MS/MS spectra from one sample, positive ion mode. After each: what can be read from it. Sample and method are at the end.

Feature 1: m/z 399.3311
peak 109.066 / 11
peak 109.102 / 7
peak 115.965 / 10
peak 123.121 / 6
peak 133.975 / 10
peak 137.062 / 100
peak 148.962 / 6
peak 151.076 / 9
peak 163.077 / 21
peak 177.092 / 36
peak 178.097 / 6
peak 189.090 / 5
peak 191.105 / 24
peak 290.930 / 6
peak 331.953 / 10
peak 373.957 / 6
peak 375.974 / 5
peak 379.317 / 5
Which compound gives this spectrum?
Best ion formula, uncertain: C27H43O2+. This ion alone may not settle the call. Observed at 7.6 min.

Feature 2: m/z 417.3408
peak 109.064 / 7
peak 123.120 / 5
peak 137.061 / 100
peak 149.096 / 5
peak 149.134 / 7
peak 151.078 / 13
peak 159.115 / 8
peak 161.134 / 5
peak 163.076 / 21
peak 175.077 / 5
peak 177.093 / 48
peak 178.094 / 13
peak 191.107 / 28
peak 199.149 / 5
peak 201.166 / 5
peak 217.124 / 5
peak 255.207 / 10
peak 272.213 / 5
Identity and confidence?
Ion C27H45O3+, likely [M+H]+ of C27H44O3; structure open. Observed at 7.7 min.
Annotated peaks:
- 217.124 C14H17O2+
- 201.166 C15H21+
- 199.149 C15H19+
- 191.107 C12H15O2+
- 175.077 C11H11O2+
- 163.076 C10H11O2+
- 161.134 C12H17+
- 149.134 C11H17+
- 149.096 C10H13O+
- 137.061 C8H9O2+

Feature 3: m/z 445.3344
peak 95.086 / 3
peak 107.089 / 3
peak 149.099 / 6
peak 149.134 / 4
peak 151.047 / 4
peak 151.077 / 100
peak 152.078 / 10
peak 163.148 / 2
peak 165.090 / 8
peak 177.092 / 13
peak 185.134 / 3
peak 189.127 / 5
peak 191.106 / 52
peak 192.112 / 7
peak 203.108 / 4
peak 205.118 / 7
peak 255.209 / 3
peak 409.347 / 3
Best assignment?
Best ion formula, uncertain: C28H45O4+. This scan alone may not settle the call. Observed at 7.7 min.
Annotated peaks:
- 203.108 C13H15O2+
- 189.127 C13H17O+
- 177.092 C11H13O2+
- 151.077 C9H11O2+
- 149.134 C11H17+

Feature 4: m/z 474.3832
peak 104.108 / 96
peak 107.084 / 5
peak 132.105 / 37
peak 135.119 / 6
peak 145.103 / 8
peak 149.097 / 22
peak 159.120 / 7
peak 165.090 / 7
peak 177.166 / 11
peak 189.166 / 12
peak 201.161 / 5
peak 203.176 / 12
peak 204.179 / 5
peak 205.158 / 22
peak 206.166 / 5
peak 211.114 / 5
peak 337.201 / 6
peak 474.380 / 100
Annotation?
Best ion formula, uncertain: C26H52NO6+. This scan alone may not settle the call. Observed at 7.7 min.
Annotated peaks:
- 474.380 C26H52NO6+ (precursor)
- 149.097 C10H13O+
- 104.108 C5H14NO+

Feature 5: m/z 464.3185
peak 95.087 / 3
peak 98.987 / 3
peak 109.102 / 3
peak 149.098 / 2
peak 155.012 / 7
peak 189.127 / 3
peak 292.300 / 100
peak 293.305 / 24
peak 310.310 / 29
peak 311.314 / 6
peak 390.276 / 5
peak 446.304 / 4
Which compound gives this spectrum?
Likely the lipid LPE O-18:2 (C23H46NO6P, [M+H]+). This scan alone may not settle the call. Observed at 7.8 min.
Annotated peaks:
- 292.300 C20H38N+ (loss of C3H9O6P)

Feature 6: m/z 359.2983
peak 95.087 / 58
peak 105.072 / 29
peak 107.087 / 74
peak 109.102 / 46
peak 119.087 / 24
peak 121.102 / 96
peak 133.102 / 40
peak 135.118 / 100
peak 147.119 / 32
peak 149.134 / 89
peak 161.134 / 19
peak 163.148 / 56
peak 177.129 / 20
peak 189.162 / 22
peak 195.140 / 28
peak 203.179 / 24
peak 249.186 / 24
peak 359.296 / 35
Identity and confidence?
The ion is C24H39O2+. This scan alone may not settle the call. Observed at 7.8 min.
Structure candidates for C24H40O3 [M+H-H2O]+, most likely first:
- Lithocholic acid, CC(CCC(=O)O)C1CCC2C3CCC4CC(O)CCC4(C)C3CCC12C, p=39%
- CC(CCC(=O)O)C1CCC2C3CCC4CCCC(O)C4(C)C3CCC12C, p=3%
- CC(CCC1CCC2C3CCC4CC(O)CCC4(C)C3CCC12C)C(=O)O, p=3%
- other, p=55%
Annotated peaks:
- 359.296 C24H39O2+ (precursor)
- 249.186 C16H25O2+ (loss of C8H14)
- 163.148 C12H19+ (loss of C12H20O2)
- 161.134 C12H17+ (loss of C12H22O2)
- 149.134 C11H17+
- 135.118 C10H15+
- 133.102 C10H13+
- 121.102 C9H13+
- 109.102 C8H13+
- 107.087 C8H11+

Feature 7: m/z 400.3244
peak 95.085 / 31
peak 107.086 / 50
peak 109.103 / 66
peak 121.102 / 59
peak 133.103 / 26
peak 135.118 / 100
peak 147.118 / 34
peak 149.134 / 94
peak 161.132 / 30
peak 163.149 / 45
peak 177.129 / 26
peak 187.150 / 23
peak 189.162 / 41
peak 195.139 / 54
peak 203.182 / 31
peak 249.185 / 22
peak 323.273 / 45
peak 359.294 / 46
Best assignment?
The ion is C26H42NO2+. This scan alone may not settle the call. Observed at 7.8 min.
Annotated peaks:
- 359.294 C24H39O2+ (loss of C2H3N)
- 249.185 C16H25O2+ (loss of C10H17N)
- 195.139 C12H19O2+
- 187.150 C14H19+
- 177.129 C12H17O+
- 163.149 C12H19+
- 161.132 C12H17+
- 149.134 C11H17+
- 147.118 C11H15+
- 135.118 C10H15+
- 121.102 C9H13+
- 107.086 C8H11+
- 95.085 C7H11+

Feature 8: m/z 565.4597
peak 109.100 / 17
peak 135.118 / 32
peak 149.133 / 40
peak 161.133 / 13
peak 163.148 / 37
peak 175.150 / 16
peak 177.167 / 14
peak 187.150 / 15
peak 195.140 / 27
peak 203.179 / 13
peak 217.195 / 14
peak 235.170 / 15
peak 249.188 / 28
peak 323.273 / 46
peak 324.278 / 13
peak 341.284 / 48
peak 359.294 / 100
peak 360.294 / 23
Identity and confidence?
Fragments with one fitting formula: 163.148 C12H19+, 161.133 C12H17+, 149.133 C11H17+, 135.118 C10H15+. No confident formula. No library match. Observed at 7.8 min.

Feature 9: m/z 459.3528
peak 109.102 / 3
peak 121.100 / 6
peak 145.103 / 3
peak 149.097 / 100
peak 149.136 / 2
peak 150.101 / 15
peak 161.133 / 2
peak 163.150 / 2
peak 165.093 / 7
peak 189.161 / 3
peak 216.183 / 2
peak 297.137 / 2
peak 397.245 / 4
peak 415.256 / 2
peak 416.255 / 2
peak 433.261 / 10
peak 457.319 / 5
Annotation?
Best ion formula, uncertain: C29H47O4+. This scan alone may not settle the call. Observed at 7.8 min.
Annotated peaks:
- 149.097 C10H13O+

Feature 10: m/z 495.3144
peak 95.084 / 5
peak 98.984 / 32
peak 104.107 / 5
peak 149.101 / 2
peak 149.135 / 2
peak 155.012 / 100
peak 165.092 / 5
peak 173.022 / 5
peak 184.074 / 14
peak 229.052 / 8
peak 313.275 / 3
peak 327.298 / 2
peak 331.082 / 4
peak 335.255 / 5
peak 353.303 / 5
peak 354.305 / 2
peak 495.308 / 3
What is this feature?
Ion C24H48O8P+, likely [M+H]+ of C24H47O8P; structure open. Observed at 7.9 min.
Annotated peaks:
- 495.308 C24H48O8P+ (precursor)
- 184.074 C9H12O4+•
- 173.022 C3H10O6P+
- 165.092 C10H13O2+
- 155.012 C3H8O5P+
- 98.984 H4O4P+

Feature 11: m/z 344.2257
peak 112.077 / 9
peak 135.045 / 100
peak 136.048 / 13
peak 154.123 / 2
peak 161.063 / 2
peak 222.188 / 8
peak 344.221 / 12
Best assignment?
Candidate ion formulas, none certain: C21H30NO3+ (score 0.66, explains 48%). Top candidate: [M+H]+ of C21H29NO3. Assuming C21H30NO3+: assigned ions: 135.045 C8H7O2+, 112.077 C6H10NO+. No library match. Observed at 7.9 min.

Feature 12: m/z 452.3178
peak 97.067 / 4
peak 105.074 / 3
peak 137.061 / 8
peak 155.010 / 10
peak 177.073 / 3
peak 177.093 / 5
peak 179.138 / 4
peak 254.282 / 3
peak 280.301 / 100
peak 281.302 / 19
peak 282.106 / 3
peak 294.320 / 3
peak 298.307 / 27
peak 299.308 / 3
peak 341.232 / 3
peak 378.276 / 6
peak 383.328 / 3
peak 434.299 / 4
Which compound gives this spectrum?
Best ion formula, uncertain: C22H47NO6P+. This scan alone may not settle the call. Observed at 7.9 min.
Annotated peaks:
- 280.301 C19H38N+ (loss of C3H9O6P)
- 137.061 C8H9O2+

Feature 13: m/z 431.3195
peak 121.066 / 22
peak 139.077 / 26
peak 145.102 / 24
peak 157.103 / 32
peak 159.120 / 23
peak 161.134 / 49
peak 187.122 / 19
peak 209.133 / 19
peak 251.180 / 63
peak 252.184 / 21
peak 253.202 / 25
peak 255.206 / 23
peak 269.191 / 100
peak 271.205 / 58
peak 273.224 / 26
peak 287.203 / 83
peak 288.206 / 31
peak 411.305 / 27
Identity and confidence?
The ion is C27H43O4+. This scan alone may not settle the call. Observed at 8.0 min.

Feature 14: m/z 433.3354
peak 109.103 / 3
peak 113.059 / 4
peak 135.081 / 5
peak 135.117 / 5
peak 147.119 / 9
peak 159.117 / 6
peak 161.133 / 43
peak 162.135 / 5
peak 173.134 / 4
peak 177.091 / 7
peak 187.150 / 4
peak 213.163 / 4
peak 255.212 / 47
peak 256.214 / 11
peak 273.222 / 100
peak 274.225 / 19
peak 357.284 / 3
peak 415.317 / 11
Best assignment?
Ion C27H45O4+, likely [M+H]+ of C27H44O4; structure open. This scan alone may not settle the call. Observed at 8.0 min.
Structure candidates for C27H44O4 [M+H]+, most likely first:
- Gitogenin, CC1CCC2(OC1)OC1CC3C4CCC5CC(O)C(O)CC5(C)C4CCC3(C)C1C2C, p=12%
- 5beta-spirostan-1beta,3alpha-diol, CC1CCC2(OC1)OC1CC3C4CCC5CC(O)CC(O)C5(C)C4CCC3(C)C1C2C, p=9%
- Rockogenin, CC1CCC2(OC1)OC1CC3C4CCC5CC(O)CCC5(C)C4CC(O)C3(C)C1C2C, p=5%
- Digalogenin, CC1CCC2(OC1)OC1C(O)C3C4CCC5CC(O)CCC5(C)C4CCC3(C)C1C2C, p=5%
- Chlorogenin, CC1CCC2(OC1)OC1CC3C4CC(O)C5CC(O)CCC5(C)C4CCC3(C)C1C2C, p=4%
- other, p=65%
Annotated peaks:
- 273.222 C19H29O+ (loss of C8H16O3)
- 255.212 C19H27+ (loss of C8H18O4)
- 177.091 C11H13O2+
- 161.133 C12H17+
- 159.117 C12H15+
- 135.117 C10H15+
- 135.081 C9H11O+

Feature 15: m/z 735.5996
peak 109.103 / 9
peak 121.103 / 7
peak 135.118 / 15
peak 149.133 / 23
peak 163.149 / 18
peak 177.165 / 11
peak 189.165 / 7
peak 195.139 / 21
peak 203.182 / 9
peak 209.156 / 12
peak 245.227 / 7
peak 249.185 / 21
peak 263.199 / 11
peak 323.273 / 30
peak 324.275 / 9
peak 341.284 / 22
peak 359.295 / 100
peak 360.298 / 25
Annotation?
Tentatively CC(CCC(=O)OC1CCC2(C)C(CCC3C2CCC2(C)C(C(C)CCC(=O)O)CCC32)C1)C1CCC2C3CCC4CC(O)CCC4(C)C3CCC12C or a related isomer (C48H78O5, [M+H]+). Observed at 8.1 min.
Structure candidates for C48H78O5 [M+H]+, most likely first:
- CC(CCC(=O)OC1CCC2(C)C(CCC3C2CCC2(C)C(C(C)CCC(=O)O)CCC32)C1)C1CCC2C3CCC4CC(O)CCC4(C)C3CCC12C, p=25%
- CC(CCC(=O)OC(=O)CCC(C)C1CCC2C3CCC4CC(O)CCC4(C)C3CCC12C)C1CCC2C3CCC4CC(O)CCC4(C)C3CCC12C, p=4%
- other, p=71%
Annotated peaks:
- 359.295 C24H39O2+
- 323.273 C24H35+
- 249.185 C16H25O2+
- 245.227 C18H29+
- 195.139 C12H19O2+
- 189.165 C14H21+
- 177.165 C13H21+
- 163.149 C12H19+
- 149.133 C11H17+
- 135.118 C10H15+

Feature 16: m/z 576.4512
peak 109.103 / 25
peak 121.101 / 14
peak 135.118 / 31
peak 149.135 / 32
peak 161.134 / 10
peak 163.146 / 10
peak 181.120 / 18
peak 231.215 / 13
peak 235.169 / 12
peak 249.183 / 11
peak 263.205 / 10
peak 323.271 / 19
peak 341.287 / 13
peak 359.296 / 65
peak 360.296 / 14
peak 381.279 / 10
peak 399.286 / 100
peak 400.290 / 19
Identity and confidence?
Fragments with one fitting formula: 135.118 C10H15+, 121.101 C9H13+. No confident formula. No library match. Observed at 8.2 min.

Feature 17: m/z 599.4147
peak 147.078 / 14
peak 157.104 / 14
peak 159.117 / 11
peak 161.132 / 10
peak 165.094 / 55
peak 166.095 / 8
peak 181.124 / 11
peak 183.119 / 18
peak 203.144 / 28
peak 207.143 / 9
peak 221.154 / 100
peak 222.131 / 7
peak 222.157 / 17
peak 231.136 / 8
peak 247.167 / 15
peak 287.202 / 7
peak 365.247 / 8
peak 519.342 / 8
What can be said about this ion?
Best ion formula, uncertain: C40H55O4+. This spectrum alone may not be enough to confirm it. Observed at 8.2 min.
Annotated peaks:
- 287.202 C19H27O2+
- 221.154 C14H21O2+
- 203.144 C14H19O+
- 181.124 C11H17O2+
- 159.117 C12H15+

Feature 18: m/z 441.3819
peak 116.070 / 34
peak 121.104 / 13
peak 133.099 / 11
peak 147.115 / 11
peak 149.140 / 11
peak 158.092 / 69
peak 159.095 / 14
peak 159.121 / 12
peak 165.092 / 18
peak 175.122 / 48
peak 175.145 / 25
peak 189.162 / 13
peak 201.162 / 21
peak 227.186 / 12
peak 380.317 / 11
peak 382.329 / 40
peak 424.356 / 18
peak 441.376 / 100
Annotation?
Fragments with one fitting formula: 165.092 C10H13O2+, 149.140 C5H17N4O+. No confident formula. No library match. Observed at 8.2 min.

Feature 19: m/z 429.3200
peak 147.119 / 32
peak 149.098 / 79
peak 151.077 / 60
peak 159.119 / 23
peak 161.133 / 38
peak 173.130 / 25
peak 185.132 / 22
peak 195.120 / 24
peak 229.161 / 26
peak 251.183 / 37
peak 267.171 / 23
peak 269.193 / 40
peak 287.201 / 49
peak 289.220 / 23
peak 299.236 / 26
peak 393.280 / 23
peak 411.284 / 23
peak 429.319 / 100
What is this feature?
Fragments with one fitting formula: 161.133 C12H17+. No confident formula. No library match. Observed at 8.2 min.

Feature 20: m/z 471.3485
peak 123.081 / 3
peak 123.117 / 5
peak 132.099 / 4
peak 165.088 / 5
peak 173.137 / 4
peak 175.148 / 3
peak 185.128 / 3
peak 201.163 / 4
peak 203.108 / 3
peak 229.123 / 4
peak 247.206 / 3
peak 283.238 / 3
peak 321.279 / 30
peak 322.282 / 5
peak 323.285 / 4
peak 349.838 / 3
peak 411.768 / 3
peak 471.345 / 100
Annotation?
Best ion formula, uncertain: C28H48NaO4+. This ion alone may not settle the call. Observed at 8.3 min.
Annotated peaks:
- 471.345 C28H48NaO4+ (precursor)
- 247.206 C17H27O+
- 229.123 C15H17O2+
- 203.108 C13H15O2+
- 175.148 C13H19+
- 123.117 C9H15+
- 123.081 C8H11O+

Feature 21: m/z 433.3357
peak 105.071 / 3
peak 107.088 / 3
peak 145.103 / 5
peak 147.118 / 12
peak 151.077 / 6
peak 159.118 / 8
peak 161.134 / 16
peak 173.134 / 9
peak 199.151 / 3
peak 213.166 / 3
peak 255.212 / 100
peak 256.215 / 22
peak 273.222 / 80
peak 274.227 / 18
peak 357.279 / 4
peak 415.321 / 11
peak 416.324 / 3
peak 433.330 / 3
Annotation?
Tentatively Barbourgenin, CC1C2C(CC3C4CCC5CC(O)CCC5(C)C4CCC32C)OC12CCC(CO)CO2 or a related isomer (C27H44O4, [M+H]+). Observed at 8.4 min.
Annotated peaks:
- 433.330 C27H45O4+ (precursor)
- 415.321 C27H43O3+ (loss of H2O)
- 273.222 C19H29O+ (loss of C8H16O3)
- 255.212 C19H27+ (loss of C8H18O4)
- 173.134 C13H17+
- 161.134 C12H17+
- 159.118 C12H15+
- 147.118 C11H15+
- 145.103 C11H13+

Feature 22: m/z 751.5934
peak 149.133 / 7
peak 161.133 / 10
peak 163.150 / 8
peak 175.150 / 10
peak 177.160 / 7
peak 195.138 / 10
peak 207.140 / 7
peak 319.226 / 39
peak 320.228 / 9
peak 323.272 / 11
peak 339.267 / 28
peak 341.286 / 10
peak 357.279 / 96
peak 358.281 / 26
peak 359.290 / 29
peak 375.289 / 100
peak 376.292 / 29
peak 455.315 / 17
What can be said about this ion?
Tentatively CC(CCC(=O)O)C1CCC2C3CCC4CC(OC(=O)CCC(C)C5CCC6C7CCC8CC(O)CCC8(C)C7CC(O)C56C)CCC4(C)C3CCC12C or a related isomer (C48H78O6, [M+H]+). This scan alone may not settle the call. Observed at 8.4 min.
Structure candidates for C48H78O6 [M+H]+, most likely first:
- CC(CCC(=O)O)C1CCC2C3CCC4CC(OC(=O)CCC(C)C5CCC6C7CC(O)C8CC(O)CCC8(C)C7CCC56C)CCC4(C)C3CCC12C, p=9%
- CC(CCC(=O)OC1CCC2(C)C(CCC3C2CC(O)C2(C)C(C(C)CCC(=O)O)CCC32)C1)C1CCC2C3CCC4CC(O)CCC4(C)C3CCC12C, p=6%
- CC(CCC(=O)O)C1CCC2C3CCC4CC(OC(=O)CCC(C)C5CCC6C7CCC8CC(O)CCC8(C)C7CC(O)C56C)CCC4(C)C3CCC12C, p=5%
- CC(CCC(=O)OC1CCC2(C)C(C1)CC(O)C1C2CCC2(C)C(C(C)CCC(=O)O)CCC12)C1CCC2C3CCC4CC(O)CCC4(C)C3CCC12C (in silico), p=5%
- CC(CCC(=O)O)C1CCC2C3CCC4CC(OC(=O)CCC(C)C5CCC6C7C(O)CC8CC(O)CCC8(C)C7CCC56C)CCC4(C)C3CCC12C, p=4%
- other, p=71%
Annotated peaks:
- 375.289 C24H39O3+
- 357.279 C24H37O2+
- 341.286 C24H37O+
- 195.138 C12H19O2+
- 175.150 C13H19+
- 163.150 C12H19+
- 161.133 C12H17+
- 149.133 C11H17+

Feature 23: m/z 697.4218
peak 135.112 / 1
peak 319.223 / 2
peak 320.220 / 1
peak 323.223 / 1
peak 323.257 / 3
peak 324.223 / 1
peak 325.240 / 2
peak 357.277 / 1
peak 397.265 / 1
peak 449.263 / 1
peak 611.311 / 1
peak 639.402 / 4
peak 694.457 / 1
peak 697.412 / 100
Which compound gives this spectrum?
Best ion formula, uncertain: C35H62NaO12+. This ion alone may not settle the call. Observed at 8.5 min.

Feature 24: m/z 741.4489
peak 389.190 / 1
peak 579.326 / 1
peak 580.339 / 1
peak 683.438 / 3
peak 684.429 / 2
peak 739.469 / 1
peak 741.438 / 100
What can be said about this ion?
Best ion formula, uncertain: C37H66NaO13+. This ion alone may not settle the call. Observed at 8.5 min.

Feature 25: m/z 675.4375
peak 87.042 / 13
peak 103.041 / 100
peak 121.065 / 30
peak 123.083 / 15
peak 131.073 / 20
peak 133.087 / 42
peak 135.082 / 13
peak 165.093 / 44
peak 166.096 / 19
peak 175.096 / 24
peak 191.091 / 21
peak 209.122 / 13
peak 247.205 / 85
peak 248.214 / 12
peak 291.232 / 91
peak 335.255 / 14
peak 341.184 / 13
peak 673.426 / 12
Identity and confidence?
Best ion formula, uncertain: C35H63O12+. This ion alone may not settle the call. Observed at 8.5 min.

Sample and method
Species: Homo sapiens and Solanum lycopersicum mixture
Mass spectrometer: maXis
Run details: serum percent: 25; extract: 70/30 methanol/water, SPE Oasis HLB; material: mixture of human serum (NIST SRM 1950), human fecal extracts and tomato seedling extract
Study: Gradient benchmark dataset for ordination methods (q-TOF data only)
Tags: Non targeted LC-MS/MS, metabolomics, Benchmarking dataset, Gradient benchmarking dataset, Pyramid benchmarking dataset
MassIVE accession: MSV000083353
